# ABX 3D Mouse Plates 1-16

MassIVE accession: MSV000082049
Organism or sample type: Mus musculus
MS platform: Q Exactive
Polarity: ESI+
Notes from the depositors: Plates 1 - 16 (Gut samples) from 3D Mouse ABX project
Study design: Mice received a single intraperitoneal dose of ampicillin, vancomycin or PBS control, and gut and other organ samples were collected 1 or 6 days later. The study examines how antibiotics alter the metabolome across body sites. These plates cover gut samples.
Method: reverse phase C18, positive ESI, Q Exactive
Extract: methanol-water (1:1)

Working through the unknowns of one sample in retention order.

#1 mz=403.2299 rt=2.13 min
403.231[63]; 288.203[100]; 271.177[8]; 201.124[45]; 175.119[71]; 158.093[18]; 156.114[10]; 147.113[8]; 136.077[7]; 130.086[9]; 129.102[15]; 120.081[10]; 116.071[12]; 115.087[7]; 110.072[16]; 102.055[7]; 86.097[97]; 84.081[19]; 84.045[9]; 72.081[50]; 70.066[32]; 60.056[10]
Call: Likely formula C16H30N6O6 ([M+H]+, ion C16H31N6O6+). Likely class: Polypeptides.
Structure candidates for C16H30N6O6 [M+H]+, most likely first: aspartylleucylarginine, CC(C)CC(NC(=O)C(N)CC(=O)O)C(=O)NC(CCCN=C(N)N)C(=O)O 0.30; Asp-Ile-Arg, CCC(C)C(NC(=O)C(N)CC(=O)O)C(=O)NC(CCCN=C(N)N)C(=O)O 0.25; none of these 0.45
Peak formulas, by exact mass: 70.066 C4H8N+; 72.081 C4H10N+; 84.045 C4H6NO+; 84.081 C5H10N+; 86.097 C5H12N+; 102.055 C4H8NO2+; 110.072 C5H8N3+; 115.087 C5H11N2O+; 116.071 C5H10NO2+; 120.081 C8H10N+; 129.102 C6H13N2O+; 130.086 C6H12NO2+; 136.077 C8H10NO+; 147.113 C6H15N2O2+; 156.114 C7H14N3O+; 158.093 C6H12N3O2+; 175.119 C6H15N4O2+; 201.124 C9H17N2O3+; 271.177 C12H23N4O3+; 288.203 C12H26N5O3+; 403.231 precursor

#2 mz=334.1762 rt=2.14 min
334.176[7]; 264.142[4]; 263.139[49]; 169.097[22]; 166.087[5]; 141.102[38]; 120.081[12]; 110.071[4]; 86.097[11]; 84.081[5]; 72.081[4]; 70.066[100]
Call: Likely Ala-Pro-Phe, CC(N)C(=O)N1CCCC1C(=O)NC(Cc1ccccc1)C(=O)O or a close isomer (C17H23N3O4, [M+H]+). Likely class: Polypeptides.
Structure candidates for C17H23N3O4 [M+H]+, most likely first: Ala-Pro-Phe, CC(N)C(=O)N1CCCC1C(=O)NC(Cc1ccccc1)C(=O)O 0.73; none of these 0.27
Peak formulas, by exact mass: 70.066 C4H8N+; 84.081 C5H10N+; 86.097 C5H12N+; 110.071 C5H8N3+; 120.081 C8H10N+; 141.102 C7H13N2O+; 166.087 C9H12NO2+; 169.097 C8H13N2O2+; 263.139 C14H19N2O3+ (C3H5NO lost); 334.176 precursor

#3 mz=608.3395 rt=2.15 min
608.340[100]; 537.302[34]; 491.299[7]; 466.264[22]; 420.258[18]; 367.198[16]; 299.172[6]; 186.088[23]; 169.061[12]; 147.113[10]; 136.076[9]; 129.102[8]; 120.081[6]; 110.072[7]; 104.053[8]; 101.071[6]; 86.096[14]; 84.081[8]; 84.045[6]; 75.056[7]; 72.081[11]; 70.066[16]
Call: Tentative composition C26H47N7NaO8+.
Peak formulas, by exact mass: 70.066 C4H8N+; 72.081 C4H10N+; 75.056 C2H7N2O+; 84.045 C4H6NO+; 84.081 C5H10N+; 86.096 C5H12N+; 101.071 C4H9N2O+; 110.072 C5H8N3+; 120.081 C8H10N+; 129.102 C6H13N2O+; 136.076 C8H10NO+; 147.113 C6H15N2O2+; 169.061 C7H9N2O3+; 186.088 C7H12N3O3+; 367.198 C17H27N4O5+; 491.299 C24H39N6O5+; 537.302 C23H42N6NaO7+ (C3H5NO lost); 608.340 precursor

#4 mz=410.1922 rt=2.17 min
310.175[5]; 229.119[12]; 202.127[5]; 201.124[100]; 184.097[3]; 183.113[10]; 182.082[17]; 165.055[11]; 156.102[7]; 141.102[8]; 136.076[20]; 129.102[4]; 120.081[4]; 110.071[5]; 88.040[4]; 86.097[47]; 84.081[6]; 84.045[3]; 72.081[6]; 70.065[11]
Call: [M+H]+ of C19H27N3O7; a weak lead is Asp-Ile-Tyr, CCC(C)C(NC(=O)C(N)CC(=O)O)C(=O)NC(Cc1ccc(O)cc1)C(=O)O or something close to it. Likely class: Polypeptides.
Structure candidates for C19H27N3O7 [M+H]+, most likely first: Asp-Ile-Tyr, CCC(C)C(NC(=O)C(N)CC(=O)O)C(=O)NC(Cc1ccc(O)cc1)C(=O)O 0.32; Asp-Leu-Tyr, CC(C)CC(NC(=O)C(N)CC(=O)O)C(=O)NC(Cc1ccc(O)cc1)C(=O)O 0.08; none of these 0.60
Peak formulas, by exact mass: 70.065 C4H8N+; 72.081 C4H10N+; 84.081 C5H10N+; 86.097 C5H12N+; 88.040 C3H6NO2+; 110.071 C5H8N3+; 129.102 C6H13N2O+; 136.076 C8H10NO+; 141.102 C7H13N2O+; 156.102 C8H14NO2+; 165.055 C9H9O3+; 182.082 C9H12NO3+; 183.113 C9H15N2O2+; 201.124 C9H17N2O3+; 229.119 C10H17N2O4+

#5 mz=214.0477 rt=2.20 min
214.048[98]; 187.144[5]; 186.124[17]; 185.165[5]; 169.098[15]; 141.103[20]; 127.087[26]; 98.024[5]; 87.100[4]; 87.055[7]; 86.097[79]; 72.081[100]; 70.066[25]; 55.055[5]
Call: Ion formula C10H9NNaO3+; adduct and structure open. This ion alone may not settle the call. Much of the strong signal is not assigned to this ion.

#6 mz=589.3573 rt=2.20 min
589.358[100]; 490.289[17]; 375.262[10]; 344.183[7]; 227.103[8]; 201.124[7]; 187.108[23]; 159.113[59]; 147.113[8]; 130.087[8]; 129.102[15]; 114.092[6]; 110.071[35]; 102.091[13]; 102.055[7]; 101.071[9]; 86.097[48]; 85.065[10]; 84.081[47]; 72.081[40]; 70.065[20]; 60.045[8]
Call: Fragments with one fitting formula: 159.113 C7H15N2O2+, 147.113 C6H15N2O2+, 130.087 C6H12NO2+, 129.102 C6H13N2O+, 114.092 C6H12NO+, 110.071 C5H8N3+, 102.091 C5H12NO+, 102.055 C4H8NO2+, 101.071 C4H9N2O+, 86.097 C5H12N+, 85.065 C5H9O+, 84.081 C5H10N+, 72.081 C4H10N+, 70.065 C4H8N+, 60.045 C2H6NO+. No confident formula. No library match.

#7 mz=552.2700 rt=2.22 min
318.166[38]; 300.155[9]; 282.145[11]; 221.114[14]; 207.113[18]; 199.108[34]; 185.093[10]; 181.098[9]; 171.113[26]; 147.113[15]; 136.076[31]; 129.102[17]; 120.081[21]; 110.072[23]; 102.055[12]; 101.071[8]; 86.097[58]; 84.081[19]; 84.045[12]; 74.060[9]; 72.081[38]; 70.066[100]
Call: Likely formula C25H37N5O9 ([M+H]+, ion C25H38N5O9+). This scan alone may not settle the call.
Structure candidates for C25H37N5O9 [M+H]+, most likely first: CC(O)C(NC(=O)C(NC(=O)C1CCCN1C(=O)C(Cc1ccccc1)NC(=O)C(N)CO)C(C)O)C(=O)O (in silico) 0.13; none of these 0.87
Peak formulas, by exact mass: 70.066 C4H8N+; 72.081 C4H10N+; 74.060 C3H8NO+; 84.045 C4H6NO+; 84.081 C5H10N+; 86.097 C5H12N+; 101.071 C4H9N2O+; 102.055 C4H8NO2+; 110.072 C5H8N3+; 120.081 C8H10N+; 129.102 C6H13N2O+; 136.076 C8H10NO+; 147.113 C6H15N2O2+; 171.113 C8H15N2O2+; 181.098 C9H13N2O2+; 185.093 C8H13N2O3+; 199.108 C9H15N2O3+; 207.113 C11H15N2O2+; 221.114 C8H17N2O5+; 282.145 C13H20N3O4+; 300.155 C13H22N3O5+; 318.166 C13H24N3O6+

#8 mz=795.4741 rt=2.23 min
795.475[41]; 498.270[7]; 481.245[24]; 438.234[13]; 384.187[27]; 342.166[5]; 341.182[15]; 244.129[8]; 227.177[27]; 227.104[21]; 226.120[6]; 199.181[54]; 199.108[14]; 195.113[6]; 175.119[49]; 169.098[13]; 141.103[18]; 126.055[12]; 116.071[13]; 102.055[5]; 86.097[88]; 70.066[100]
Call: Tentative composition C36H63N10O10+. This ion alone may not settle the call.
Peak formulas, by exact mass: 70.066 C4H8N+; 86.097 C5H12N+; 102.055 C4H8NO2+; 116.071 C5H10NO2+; 126.055 C6H8NO2+; 141.103 C7H13N2O+; 169.098 C8H13N2O2+; 175.119 C6H15N4O2+; 195.113 C10H15N2O2+; 199.108 C9H15N2O3+; 199.181 C11H23N2O+; 226.120 C10H16N3O3+; 227.177 C12H23N2O2+; 244.129 C10H18N3O4+; 342.166 C15H24N3O6+; 481.245 C25H37O9+; 795.475 precursor

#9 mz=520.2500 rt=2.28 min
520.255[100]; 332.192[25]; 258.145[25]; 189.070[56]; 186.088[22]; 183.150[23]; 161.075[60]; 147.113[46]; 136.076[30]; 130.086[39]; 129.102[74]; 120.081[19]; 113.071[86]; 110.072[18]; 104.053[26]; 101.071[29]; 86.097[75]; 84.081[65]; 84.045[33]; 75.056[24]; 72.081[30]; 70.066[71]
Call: Fragments with one fitting formula: 147.113 C6H15N2O2+, 136.076 C8H10NO+, 130.086 C6H12NO2+, 129.102 C6H13N2O+, 120.081 C8H10N+, 113.071 C5H9N2O+, 110.072 C5H8N3+, 101.071 C4H9N2O+, 86.097 C5H12N+, 84.081 C5H10N+, 84.045 C4H6NO+, 75.056 C2H7N2O+, 72.081 C4H10N+, 70.066 C4H8N+. No confident formula. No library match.

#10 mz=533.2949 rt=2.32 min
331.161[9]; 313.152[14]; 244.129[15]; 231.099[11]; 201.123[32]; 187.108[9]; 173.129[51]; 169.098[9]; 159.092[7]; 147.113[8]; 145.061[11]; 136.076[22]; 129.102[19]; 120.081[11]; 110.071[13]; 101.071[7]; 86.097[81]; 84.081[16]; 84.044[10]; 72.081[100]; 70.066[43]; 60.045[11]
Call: Tentative composition C22H41N6O9+.
Peak formulas, by exact mass: 60.045 C2H6NO+; 70.066 C4H8N+; 72.081 C4H10N+; 84.044 C4H6NO+; 84.081 C5H10N+; 86.097 C5H12N+; 101.071 C4H9N2O+; 110.071 C5H8N3+; 120.081 C8H10N+; 129.102 C6H13N2O+; 136.076 C8H10NO+; 145.061 C5H9N2O3+; 147.113 C6H15N2O2+; 159.092 C10H11N2+; 169.098 C8H13N2O2+; 173.129 C8H17N2O2+; 187.108 C8H15N2O3+; 201.123 C9H17N2O3+; 244.129 C10H18N3O4+; 313.152 C13H21N4O5+; 331.161 C13H23N4O6+

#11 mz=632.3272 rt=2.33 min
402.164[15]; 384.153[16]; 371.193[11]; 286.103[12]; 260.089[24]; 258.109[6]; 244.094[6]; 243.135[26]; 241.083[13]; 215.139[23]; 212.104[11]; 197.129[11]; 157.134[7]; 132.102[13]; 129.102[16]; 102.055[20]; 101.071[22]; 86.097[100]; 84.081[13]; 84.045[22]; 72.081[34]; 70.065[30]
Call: Likely formula C26H45N7O11 ([M+H]+, ion C26H46N7O11+).
Peak formulas, by exact mass: 70.065 C4H8N+; 72.081 C4H10N+; 84.045 C4H6NO+; 84.081 C5H10N+; 86.097 C5H12N+; 101.071 C4H9N2O+; 102.055 C4H8NO2+; 129.102 C6H13N2O+; 132.102 C6H14NO2+; 157.134 C8H17N2O+; 197.129 C10H17N2O2+; 212.104 C9H14N3O3+; 215.139 C10H19N2O3+; 258.109 C10H16N3O5+; 286.103 C11H16N3O6+

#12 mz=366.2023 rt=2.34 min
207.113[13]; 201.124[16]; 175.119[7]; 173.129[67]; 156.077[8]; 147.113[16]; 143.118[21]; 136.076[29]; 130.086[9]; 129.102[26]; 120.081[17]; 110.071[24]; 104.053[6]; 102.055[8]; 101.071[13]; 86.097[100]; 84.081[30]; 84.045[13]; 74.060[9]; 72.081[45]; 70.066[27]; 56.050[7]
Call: [M+H]+ of C18H27N3O5; a weak lead is Ser-Ile-Phe, CCC(C)C(NC(=O)C(N)CO)C(=O)NC(Cc1ccccc1)C(=O)O or something close to it.
Peak formulas, by exact mass: 56.050 C3H6N+; 70.066 C4H8N+; 72.081 C4H10N+; 74.060 C3H8NO+; 84.045 C4H6NO+; 84.081 C5H10N+; 86.097 C5H12N+; 101.071 C4H9N2O+; 102.055 C4H8NO2+; 110.071 C5H8N3+; 120.081 C8H10N+; 129.102 C6H13N2O+; 130.086 C6H12NO2+; 136.076 C8H10NO+; 143.118 C7H15N2O+; 147.113 C6H15N2O2+; 156.077 C6H10N3O2+; 173.129 C8H17N2O2+; 201.124 C9H17N2O3+; 207.113 C11H15N2O2+

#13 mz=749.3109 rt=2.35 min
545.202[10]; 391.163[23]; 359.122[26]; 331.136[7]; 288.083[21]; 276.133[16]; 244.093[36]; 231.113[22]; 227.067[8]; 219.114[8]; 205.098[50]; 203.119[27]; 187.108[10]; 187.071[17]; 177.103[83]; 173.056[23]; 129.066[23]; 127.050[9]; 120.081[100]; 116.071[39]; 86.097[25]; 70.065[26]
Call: Tentative composition C32H45N8O13+.
Peak formulas, by exact mass: 70.065 C4H8N+; 86.097 C5H12N+; 116.071 C5H10NO2+; 120.081 C8H10N+; 127.050 C5H7N2O2+; 129.066 C5H9N2O2+; 173.056 C6H9N2O4+; 177.103 C10H13N2O+; 187.071 C7H11N2O4+; 187.108 C8H15N2O3+; 203.119 C12H15N2O+; 205.098 C11H13N2O2+; 219.114 C12H15N2O2+; 227.067 C9H11N2O5+; 231.113 C13H15N2O2+; 244.093 C9H14N3O5+

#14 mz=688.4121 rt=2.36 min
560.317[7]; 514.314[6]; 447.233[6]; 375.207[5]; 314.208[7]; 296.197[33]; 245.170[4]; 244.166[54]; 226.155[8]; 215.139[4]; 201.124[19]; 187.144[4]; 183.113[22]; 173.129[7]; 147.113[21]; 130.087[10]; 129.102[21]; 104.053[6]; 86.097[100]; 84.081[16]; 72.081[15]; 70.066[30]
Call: Fragments with one fitting formula: 147.113 C6H15N2O2+, 130.087 C6H12NO2+, 129.102 C6H13N2O+, 86.097 C5H12N+, 84.081 C5H10N+, 72.081 C4H10N+, 70.066 C4H8N+. No confident formula. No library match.

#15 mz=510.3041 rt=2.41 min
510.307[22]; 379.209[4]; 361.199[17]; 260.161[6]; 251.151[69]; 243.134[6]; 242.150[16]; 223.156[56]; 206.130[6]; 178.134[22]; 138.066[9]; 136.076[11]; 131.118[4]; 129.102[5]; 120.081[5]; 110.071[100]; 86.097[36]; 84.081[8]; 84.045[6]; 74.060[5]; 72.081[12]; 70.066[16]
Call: Likely formula C23H39N7O6 ([M+H]+, ion C23H40N7O6+).
Peak formulas, by exact mass: 70.066 C4H8N+; 72.081 C4H10N+; 74.060 C3H8NO+; 84.045 C4H6NO+; 84.081 C5H10N+; 86.097 C5H12N+; 110.071 C5H8N3+; 120.081 C8H10N+; 129.102 C6H13N2O+; 131.118 C6H15N2O+; 136.076 C8H10NO+; 138.066 C6H8N3O+; 178.134 C10H16N3+; 206.130 C11H16N3O+; 223.156 C11H19N4O+; 242.150 C11H20N3O3+; 243.134 C11H19N2O4+; 251.151 C12H19N4O2+; 260.161 C11H22N3O4+; 361.199 C17H25N6O3+; 379.209 C17H27N6O4+; 510.307 precursor

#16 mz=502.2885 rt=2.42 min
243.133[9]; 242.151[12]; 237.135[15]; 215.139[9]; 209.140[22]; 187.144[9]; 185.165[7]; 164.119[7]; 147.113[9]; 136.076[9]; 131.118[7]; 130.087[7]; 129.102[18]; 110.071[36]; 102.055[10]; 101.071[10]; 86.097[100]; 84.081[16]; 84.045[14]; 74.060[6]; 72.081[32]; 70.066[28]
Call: Tentative composition C22H40N5O8+. This ion alone may not settle the call.
Peak formulas, by exact mass: 70.066 C4H8N+; 72.081 C4H10N+; 74.060 C3H8NO+; 84.045 C4H6NO+; 84.081 C5H10N+; 86.097 C5H12N+; 101.071 C4H9N2O+; 102.055 C4H8NO2+; 110.071 C5H8N3+; 129.102 C6H13N2O+; 130.087 C6H12NO2+; 131.118 C6H15N2O+; 136.076 C8H10NO+; 147.113 C6H15N2O2+; 164.119 C9H14N3+; 185.165 C10H21N2O+; 187.144 C9H19N2O2+; 209.140 C10H17N4O+; 215.139 C10H19N2O3+; 237.135 C11H17N4O2+; 242.151 C11H20N3O3+

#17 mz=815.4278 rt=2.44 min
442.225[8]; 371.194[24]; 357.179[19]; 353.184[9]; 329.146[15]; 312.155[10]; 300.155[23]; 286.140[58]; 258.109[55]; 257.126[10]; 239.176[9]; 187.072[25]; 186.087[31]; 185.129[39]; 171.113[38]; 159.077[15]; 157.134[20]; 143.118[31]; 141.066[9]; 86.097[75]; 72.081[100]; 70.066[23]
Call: Fragments with one fitting formula: 171.113 C8H15N2O2+, 159.077 C6H11N2O3+, 157.134 C8H17N2O+, 143.118 C7H15N2O+, 141.066 C6H9N2O2+, 86.097 C5H12N+, 72.081 C4H10N+, 70.066 C4H8N+. No confident formula. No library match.

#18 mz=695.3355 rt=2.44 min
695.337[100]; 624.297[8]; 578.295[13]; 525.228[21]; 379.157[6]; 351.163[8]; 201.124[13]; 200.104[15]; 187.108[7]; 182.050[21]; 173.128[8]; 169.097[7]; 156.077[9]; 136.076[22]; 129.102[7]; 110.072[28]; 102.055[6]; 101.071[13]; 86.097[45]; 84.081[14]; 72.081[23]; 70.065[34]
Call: Tentative composition C28H48N8NaO11+. This ion alone may not settle the call.
Peak formulas, by exact mass: 70.065 C4H8N+; 72.081 C4H10N+; 84.081 C5H10N+; 86.097 C5H12N+; 101.071 C4H9N2O+; 102.055 C4H8NO2+; 110.072 C5H8N3+; 129.102 C6H13N2O+; 136.076 C8H10NO+; 156.077 C6H10N3O2+; 169.097 C8H13N2O2+; 173.128 C8H17N2O2+; 187.108 C8H15N2O3+; 200.104 C8H14N3O3+; 201.124 C9H17N2O3+; 578.295 C26H40N7O8+; 624.297 C25H43N7NaO10+ (C3H5NO lost); 695.337 precursor

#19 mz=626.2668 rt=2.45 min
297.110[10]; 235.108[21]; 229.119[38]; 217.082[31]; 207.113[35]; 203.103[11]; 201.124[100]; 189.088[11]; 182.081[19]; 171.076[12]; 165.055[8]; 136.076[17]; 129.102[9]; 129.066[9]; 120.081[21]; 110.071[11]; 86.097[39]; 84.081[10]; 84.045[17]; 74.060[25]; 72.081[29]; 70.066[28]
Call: [M+H]+ of C27H39N5O12; a weak lead is CC(C)CC(NC(=O)C(N)CC(=O)O)C(=O)NC(C(=O)NC(CC(=O)O)C(=O)NC(Cc1ccc(O)cc1)C(=O)O)C(C)O or something close to it. Likely class: Polypeptides.
Structure candidates for C27H39N5O12 [M+H]+, most likely first: CC(C)CC(NC(=O)C(N)CC(=O)O)C(=O)NC(C(=O)NC(CC(=O)O)C(=O)NC(Cc1ccc(O)cc1)C(=O)O)C(C)O 0.51; none of these 0.49
Peak formulas, by exact mass: 70.066 C4H8N+; 72.081 C4H10N+; 74.060 C3H8NO+; 84.045 C4H6NO+; 84.081 C5H10N+; 86.097 C5H12N+; 110.071 C5H8N3+; 120.081 C8H10N+; 129.066 C5H9N2O2+; 129.102 C6H13N2O+; 136.076 C8H10NO+; 165.055 C9H9O3+; 171.076 C7H11N2O3+; 182.081 C9H12NO3+; 189.088 C7H13N2O4+; 201.124 C9H17N2O3+; 203.103 C8H15N2O4+; 207.113 C11H15N2O2+; 217.082 C8H13N2O5+; 229.119 C10H17N2O4+; 235.108 C12H15N2O3+; 297.110 C16H15N3O3+•

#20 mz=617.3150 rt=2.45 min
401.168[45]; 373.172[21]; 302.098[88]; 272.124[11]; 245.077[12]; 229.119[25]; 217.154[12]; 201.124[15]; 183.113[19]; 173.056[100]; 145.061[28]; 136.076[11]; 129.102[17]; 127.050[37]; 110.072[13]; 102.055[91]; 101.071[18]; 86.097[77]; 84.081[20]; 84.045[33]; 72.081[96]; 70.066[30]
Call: Tentative composition C26H45N6O11+. The call may need more than this one scan.
Peak formulas, by exact mass: 70.066 C4H8N+; 72.081 C4H10N+; 84.045 C4H6NO+; 84.081 C5H10N+; 86.097 C5H12N+; 101.071 C4H9N2O+; 102.055 C4H8NO2+; 110.072 C5H8N3+; 127.050 C5H7N2O2+; 129.102 C6H13N2O+; 136.076 C8H10NO+; 145.061 C5H9N2O3+; 173.056 C6H9N2O4+; 183.113 C9H15N2O2+; 201.124 C9H17N2O3+; 217.154 C10H21N2O3+; 245.077 C9H13N2O6+; 272.124 C11H18N3O5+; 401.168 C16H25N4O8+

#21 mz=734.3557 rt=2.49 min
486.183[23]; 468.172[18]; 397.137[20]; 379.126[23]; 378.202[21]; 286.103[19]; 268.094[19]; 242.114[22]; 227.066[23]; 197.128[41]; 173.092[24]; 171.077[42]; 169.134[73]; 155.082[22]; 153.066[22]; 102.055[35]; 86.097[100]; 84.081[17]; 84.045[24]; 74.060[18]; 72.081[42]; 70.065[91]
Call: Likely formula C30H51N7O14 ([M+H]+, ion C30H52N7O14+). Likely class: Polypeptides.
Peak formulas, by exact mass: 70.065 C4H8N+; 72.081 C4H10N+; 74.060 C3H8NO+; 84.045 C4H6NO+; 84.081 C5H10N+; 86.097 C5H12N+; 102.055 C4H8NO2+; 153.066 C7H9N2O2+; 155.082 C7H11N2O2+; 169.134 C9H17N2O+; 171.077 C7H11N2O3+; 173.092 C7H13N2O3+; 197.128 C10H17N2O2+; 227.066 C9H11N2O5+; 242.114 C10H16N3O4+; 397.137 C16H21N4O8+

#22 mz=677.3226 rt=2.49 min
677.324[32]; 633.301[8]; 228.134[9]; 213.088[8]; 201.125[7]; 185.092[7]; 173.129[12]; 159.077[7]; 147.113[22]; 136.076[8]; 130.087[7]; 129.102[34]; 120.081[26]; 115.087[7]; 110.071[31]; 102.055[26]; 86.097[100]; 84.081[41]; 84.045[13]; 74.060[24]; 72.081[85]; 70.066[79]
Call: Tentative composition C28H46N8NaO10+. This ion alone may not settle the call.
Peak formulas, by exact mass: 70.066 C4H8N+; 72.081 C4H10N+; 74.060 C3H8NO+; 84.045 C4H6NO+; 84.081 C5H10N+; 86.097 C5H12N+; 102.055 C4H8NO2+; 110.071 C5H8N3+; 115.087 C5H11N2O+; 120.081 C8H10N+; 129.102 C6H13N2O+; 130.087 C6H12NO2+; 136.076 C8H10NO+; 147.113 C6H15N2O2+; 159.077 C6H11N2O3+; 173.129 C8H17N2O2+; 185.092 C8H13N2O3+; 228.134 C10H18N3O3+; 677.324 precursor
